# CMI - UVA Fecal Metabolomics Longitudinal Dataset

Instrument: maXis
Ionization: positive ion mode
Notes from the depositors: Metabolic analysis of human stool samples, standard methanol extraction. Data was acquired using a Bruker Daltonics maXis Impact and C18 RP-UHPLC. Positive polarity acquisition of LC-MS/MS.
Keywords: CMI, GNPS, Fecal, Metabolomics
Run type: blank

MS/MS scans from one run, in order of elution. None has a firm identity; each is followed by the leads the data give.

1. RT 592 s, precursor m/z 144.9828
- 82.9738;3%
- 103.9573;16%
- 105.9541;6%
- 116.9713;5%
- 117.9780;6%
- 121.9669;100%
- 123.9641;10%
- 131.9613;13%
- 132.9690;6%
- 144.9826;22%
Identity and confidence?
Likely inorganic or metal-containing ion.

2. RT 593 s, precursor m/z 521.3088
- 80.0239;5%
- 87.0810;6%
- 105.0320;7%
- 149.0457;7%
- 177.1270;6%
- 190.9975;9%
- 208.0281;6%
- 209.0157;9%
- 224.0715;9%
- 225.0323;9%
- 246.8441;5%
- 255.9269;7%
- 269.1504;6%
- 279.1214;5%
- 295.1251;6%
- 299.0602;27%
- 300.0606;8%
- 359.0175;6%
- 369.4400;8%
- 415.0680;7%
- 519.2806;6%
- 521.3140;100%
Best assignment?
By mass alone: 87.0810 C5H11O+, 80.0239 C3H2N3+.

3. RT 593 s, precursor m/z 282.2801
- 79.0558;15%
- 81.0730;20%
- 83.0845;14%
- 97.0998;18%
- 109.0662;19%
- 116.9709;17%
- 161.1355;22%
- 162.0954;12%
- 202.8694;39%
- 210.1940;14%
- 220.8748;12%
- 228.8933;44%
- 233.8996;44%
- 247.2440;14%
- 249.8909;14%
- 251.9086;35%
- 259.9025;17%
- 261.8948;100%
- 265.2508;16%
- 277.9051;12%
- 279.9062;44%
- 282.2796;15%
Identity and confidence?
Tentative composition C18H36NO+. Some main peaks are unassigned, so the spectrum may be mixed.

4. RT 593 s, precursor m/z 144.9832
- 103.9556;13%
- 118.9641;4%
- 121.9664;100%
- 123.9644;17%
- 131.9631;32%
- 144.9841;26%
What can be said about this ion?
Likely inorganic or metal-containing ion.

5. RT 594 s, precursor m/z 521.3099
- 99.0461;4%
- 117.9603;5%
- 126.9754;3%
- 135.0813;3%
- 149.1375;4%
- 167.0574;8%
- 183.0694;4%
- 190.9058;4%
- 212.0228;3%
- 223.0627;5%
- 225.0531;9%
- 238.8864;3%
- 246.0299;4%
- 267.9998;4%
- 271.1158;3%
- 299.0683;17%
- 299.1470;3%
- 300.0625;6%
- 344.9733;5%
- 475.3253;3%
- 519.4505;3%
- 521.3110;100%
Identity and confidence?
By mass alone: 135.0813 C9H11O+.

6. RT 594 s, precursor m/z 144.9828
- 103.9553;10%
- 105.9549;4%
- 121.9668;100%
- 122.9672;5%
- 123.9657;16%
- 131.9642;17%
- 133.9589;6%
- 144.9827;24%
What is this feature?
Likely inorganic or metal-containing ion. This scan alone may not settle the call.

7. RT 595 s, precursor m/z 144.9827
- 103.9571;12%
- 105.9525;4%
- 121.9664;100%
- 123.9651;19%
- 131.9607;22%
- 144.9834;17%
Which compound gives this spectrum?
Likely inorganic or metal-containing ion.

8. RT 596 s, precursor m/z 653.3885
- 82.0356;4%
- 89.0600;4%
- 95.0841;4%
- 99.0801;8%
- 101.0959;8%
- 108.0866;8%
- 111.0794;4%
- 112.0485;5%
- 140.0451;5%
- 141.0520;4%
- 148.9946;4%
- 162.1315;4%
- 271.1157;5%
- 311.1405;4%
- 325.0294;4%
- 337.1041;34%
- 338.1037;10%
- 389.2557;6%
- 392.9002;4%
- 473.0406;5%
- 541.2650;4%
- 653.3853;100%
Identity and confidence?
By mass alone: 140.0451 C5H6N3O2+, 89.0600 C4H9O2+.

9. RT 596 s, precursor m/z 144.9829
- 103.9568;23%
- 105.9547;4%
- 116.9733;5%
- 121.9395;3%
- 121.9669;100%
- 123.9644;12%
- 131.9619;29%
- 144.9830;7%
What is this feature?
Likely inorganic or metal-containing ion.

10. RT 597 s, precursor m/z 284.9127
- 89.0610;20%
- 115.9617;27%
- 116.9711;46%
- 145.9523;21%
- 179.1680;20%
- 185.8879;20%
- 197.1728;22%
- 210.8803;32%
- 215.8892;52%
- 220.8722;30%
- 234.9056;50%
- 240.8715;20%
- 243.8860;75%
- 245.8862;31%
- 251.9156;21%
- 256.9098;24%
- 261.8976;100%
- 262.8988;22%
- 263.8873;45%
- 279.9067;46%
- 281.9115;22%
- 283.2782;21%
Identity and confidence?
Likely inorganic or metal-containing ion. This scan alone may not settle the call.
